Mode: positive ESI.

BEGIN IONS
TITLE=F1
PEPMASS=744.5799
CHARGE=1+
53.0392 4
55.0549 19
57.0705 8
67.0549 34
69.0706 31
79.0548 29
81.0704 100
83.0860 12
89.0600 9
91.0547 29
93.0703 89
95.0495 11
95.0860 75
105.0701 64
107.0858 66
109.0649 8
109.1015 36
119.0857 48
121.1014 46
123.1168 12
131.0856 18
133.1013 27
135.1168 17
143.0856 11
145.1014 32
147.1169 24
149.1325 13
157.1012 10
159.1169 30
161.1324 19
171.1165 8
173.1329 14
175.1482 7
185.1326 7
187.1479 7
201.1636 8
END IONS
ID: Low-mass fragments fit 173.1329 C13H17+, 161.1324 C12H17+, 159.1169 C12H15+, 157.1012 C12H13+, 149.1325 C11H17+, 147.1169 C11H15+, 145.1014 C11H13+, 143.0856 C11H11+, 135.1168 C10H15+, 131.0856 C10H11+, 123.1168 C9H15+, 119.0857 C9H11+, 109.1015 C8H13+, 109.0649 C7H9O+, 107.0858 C8H11+, 105.0701 C8H9+, 95.0860 C7H11+, 95.0495 C6H7O+, 93.0703 C7H9+, 91.0547 C7H7+, 89.0600 C4H9O2+, 83.0860 C6H11+, 81.0704 C6H9+, 79.0548 C6H7+. Commonly read as 91.0547 (benzyl or tropylium), though other structures fit. RT 8.0 min.

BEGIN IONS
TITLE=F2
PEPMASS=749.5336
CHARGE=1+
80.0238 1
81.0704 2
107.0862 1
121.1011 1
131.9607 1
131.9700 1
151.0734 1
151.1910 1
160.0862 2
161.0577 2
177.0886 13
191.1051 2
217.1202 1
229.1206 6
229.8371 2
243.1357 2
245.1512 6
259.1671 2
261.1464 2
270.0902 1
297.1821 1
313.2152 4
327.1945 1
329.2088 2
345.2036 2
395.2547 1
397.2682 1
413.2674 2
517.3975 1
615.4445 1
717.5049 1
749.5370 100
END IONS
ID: Low-mass fragments fit 107.0862 C8H11+, 81.0704 C6H9+. RT 8.1 min.

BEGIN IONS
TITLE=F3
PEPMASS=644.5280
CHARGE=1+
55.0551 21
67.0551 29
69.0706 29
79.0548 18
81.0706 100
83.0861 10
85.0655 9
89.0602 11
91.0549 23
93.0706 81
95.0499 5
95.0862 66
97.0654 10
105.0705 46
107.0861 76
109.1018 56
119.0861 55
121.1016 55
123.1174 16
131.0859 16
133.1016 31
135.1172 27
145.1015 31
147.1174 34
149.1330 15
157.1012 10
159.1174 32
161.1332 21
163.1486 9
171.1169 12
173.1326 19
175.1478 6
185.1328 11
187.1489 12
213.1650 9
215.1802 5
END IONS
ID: Low-mass fragments fit 173.1326 C13H17+, 171.1169 C13H15+, 163.1486 C12H19+, 161.1332 C12H17+, 159.1174 C12H15+, 157.1012 C12H13+, 149.1330 C11H17+, 147.1174 C11H15+, 145.1015 C11H13+, 135.1172 C10H15+, 131.0859 C10H11+, 123.1174 C9H15+, 119.0861 C9H11+, 109.1018 C8H13+, 107.0861 C8H11+, 105.0705 C8H9+, 97.0654 C6H9O+, 91.0549 C7H7+, 89.0602 C4H9O2+, 83.0861 C6H11+, 79.0548 C6H7+. Commonly read as 91.0549 (benzyl or tropylium), though other structures fit. RT 8.1 min.

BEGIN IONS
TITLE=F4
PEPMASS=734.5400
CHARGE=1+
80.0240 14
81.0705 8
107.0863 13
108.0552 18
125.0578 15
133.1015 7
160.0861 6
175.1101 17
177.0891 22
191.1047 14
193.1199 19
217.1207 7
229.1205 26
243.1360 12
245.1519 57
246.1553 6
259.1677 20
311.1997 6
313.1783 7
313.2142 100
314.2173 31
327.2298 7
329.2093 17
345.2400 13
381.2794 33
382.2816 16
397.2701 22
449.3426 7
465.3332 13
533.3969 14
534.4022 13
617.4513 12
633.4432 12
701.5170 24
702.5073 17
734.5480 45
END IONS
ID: Low-mass fragments fit 81.0705 C6H9+, 80.0240 C3H2N3+. RT 8.0 min.

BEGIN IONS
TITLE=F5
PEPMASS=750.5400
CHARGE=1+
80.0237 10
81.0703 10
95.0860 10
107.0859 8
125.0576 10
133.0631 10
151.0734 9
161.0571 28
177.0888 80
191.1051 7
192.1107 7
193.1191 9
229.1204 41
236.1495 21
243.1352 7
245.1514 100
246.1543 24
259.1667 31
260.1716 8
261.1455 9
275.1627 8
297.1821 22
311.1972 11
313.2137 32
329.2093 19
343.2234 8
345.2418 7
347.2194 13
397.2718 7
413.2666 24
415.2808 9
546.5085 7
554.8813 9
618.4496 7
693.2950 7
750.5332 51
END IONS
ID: Low-mass fragments fit 107.0859 C8H11+, 95.0860 C7H11+, 81.0703 C6H9+. RT 8.0 min.

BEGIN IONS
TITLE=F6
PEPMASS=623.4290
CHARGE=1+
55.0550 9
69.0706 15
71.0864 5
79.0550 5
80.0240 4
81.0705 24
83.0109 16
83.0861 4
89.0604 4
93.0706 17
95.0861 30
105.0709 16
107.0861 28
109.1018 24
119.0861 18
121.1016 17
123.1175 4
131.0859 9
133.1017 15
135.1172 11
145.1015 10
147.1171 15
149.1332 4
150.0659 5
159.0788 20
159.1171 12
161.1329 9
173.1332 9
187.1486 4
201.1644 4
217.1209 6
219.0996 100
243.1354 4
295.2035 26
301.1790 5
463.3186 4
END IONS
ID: Low-mass fragments fit 173.1332 C13H17+, 161.1329 C12H17+, 159.1171 C12H15+, 147.1171 C11H15+, 145.1015 C11H13+, 135.1172 C10H15+, 131.0859 C10H11+, 119.0861 C9H11+, 109.1018 C8H13+, 107.0861 C8H11+, 95.0861 C7H11+, 81.0705 C6H9+. RT 8.1 min.

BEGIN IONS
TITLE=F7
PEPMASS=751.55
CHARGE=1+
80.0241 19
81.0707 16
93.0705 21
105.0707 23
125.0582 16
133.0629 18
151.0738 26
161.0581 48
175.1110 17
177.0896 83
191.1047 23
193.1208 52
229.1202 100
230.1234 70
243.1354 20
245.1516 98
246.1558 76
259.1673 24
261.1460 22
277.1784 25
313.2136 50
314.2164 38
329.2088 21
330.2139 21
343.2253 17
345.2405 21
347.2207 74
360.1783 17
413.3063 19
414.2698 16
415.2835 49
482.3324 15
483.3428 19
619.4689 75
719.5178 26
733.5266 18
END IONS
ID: Low-mass fragments fit 93.0705 C7H9+, 80.0241 C3H2N3+. RT 8.0 min.

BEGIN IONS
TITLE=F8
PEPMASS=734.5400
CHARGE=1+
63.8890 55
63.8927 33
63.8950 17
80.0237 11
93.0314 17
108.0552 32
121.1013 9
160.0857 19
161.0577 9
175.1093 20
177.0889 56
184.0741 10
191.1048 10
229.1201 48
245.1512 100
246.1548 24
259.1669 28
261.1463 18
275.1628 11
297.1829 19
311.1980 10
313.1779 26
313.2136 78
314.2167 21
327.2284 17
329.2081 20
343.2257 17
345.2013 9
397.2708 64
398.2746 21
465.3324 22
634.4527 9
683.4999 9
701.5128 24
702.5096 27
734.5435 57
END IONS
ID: No annotation. RT 8.0 min.

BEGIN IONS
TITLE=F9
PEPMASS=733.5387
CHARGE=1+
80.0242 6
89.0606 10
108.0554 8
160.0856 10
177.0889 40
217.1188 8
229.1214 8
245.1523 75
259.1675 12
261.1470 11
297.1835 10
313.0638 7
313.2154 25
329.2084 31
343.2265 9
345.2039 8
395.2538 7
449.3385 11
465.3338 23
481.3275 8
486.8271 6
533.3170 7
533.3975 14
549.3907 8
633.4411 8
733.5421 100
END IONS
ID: Low-mass fragments fit 108.0554 C5H6N3+, 80.0242 C3H2N3+. RT 8.1 min.

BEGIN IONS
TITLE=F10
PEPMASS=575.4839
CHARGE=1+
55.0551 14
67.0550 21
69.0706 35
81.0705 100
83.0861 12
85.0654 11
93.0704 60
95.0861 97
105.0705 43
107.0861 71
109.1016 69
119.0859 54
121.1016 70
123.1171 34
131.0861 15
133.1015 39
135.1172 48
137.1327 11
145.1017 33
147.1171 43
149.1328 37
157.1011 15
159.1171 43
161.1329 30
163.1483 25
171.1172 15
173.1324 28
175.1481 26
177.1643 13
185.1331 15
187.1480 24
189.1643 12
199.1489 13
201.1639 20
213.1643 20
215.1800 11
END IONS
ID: Low-mass fragments fit 173.1324 C13H17+, 171.1172 C13H15+, 163.1483 C12H19+, 161.1329 C12H17+, 159.1171 C12H15+, 157.1011 C12H13+, 149.1328 C11H17+, 147.1171 C11H15+, 145.1017 C11H13+, 137.1327 C10H17+, 135.1172 C10H15+, 131.0861 C10H11+, 123.1171 C9H15+, 119.0859 C9H11+, 109.1016 C8H13+, 107.0861 C8H11+, 105.0705 C8H9+, 95.0861 C7H11+, 93.0704 C7H9+, 85.0654 C5H9O+, 83.0861 C6H11+. RT 8.1 min.

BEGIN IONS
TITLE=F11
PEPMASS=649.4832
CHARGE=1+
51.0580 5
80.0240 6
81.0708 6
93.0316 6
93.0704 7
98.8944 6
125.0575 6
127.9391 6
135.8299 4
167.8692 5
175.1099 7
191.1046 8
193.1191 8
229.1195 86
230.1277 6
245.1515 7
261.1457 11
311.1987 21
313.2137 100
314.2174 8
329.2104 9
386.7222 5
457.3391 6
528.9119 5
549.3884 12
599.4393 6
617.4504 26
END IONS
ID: Low-mass fragments fit 93.0704 C7H9+, 80.0240 C3H2N3+. RT 8.1 min.

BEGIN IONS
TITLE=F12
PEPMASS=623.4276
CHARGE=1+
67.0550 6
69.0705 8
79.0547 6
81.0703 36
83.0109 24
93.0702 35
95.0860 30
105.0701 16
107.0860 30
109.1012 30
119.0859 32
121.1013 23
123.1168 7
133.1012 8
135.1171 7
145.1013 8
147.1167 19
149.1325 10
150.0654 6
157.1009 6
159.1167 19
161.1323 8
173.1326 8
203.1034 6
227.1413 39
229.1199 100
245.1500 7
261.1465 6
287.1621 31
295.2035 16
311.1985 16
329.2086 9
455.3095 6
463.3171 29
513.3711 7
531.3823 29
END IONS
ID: Low-mass fragments fit 173.1326 C13H17+, 161.1323 C12H17+, 159.1167 C12H15+, 149.1325 C11H17+, 147.1167 C11H15+, 145.1013 C11H13+, 135.1171 C10H15+, 123.1168 C9H15+, 119.0859 C9H11+, 109.1012 C8H13+, 107.0860 C8H11+, 105.0701 C8H9+, 95.0860 C7H11+, 93.0702 C7H9+, 81.0703 C6H9+, 79.0547 C6H7+. RT 8.0 min.

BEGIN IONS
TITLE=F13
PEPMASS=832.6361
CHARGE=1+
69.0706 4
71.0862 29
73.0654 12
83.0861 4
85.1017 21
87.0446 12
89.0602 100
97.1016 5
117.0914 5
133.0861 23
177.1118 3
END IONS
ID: Low-mass fragments fit 117.0914 C6H13O2+, 89.0602 C4H9O2+, 87.0446 C4H7O2+, 85.1017 C6H13+. Commonly read as 89.0602 (polyethylene glycol unit), though other structures fit. RT 8.1 min.

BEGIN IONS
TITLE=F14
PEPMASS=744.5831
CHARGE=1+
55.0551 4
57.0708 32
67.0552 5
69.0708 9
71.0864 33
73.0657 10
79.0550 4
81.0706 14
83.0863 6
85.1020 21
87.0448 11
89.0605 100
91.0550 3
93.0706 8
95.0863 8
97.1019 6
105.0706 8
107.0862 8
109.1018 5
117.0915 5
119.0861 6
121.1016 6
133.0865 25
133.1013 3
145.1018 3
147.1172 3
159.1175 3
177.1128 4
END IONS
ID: Low-mass fragments fit 119.0861 C9H11+, 109.1018 C8H13+, 105.0706 C8H9+. RT 8.1 min.

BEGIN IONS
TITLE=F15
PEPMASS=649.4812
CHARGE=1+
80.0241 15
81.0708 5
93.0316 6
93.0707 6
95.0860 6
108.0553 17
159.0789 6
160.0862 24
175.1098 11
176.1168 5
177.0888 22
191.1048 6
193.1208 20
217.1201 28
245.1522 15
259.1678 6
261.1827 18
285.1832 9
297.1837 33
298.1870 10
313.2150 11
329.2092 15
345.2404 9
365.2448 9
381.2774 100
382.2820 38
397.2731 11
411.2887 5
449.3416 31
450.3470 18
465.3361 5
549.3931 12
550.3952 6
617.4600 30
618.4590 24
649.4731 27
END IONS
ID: Low-mass fragments fit 108.0553 C5H6N3+, 95.0860 C7H11+, 80.0241 C3H2N3+. RT 8.1 min.

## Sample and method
Organism: Euphorbiaceae
MS platform: Q-Exactive Plus
Preparation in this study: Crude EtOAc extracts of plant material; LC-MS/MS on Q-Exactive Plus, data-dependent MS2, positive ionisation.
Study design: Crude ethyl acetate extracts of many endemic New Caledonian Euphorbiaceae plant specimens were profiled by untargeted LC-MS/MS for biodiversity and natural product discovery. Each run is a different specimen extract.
Extract: ethyl acetate
Setting: New Caledonia
Method: Q-Exactive Plus, ddMS2, positive mode
Material: plant crude extract
Title: New Caledonian Euphorbiaceae part2
Repository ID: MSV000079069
